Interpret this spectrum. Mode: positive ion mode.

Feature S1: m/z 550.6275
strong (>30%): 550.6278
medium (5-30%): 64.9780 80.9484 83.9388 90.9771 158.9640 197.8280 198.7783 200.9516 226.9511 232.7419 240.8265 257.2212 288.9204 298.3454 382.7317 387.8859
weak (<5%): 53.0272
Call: Likely inorganic or metal-containing ion. Estimated probability 0.65. RT = 6.3 min

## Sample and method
Organism: Homo sapiens
Acquired on: Q Exactive
Study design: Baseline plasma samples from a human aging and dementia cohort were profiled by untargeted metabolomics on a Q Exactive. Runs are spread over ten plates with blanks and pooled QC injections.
Sample: material: blood plasma
Study: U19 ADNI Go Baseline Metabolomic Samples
Tags: plasma
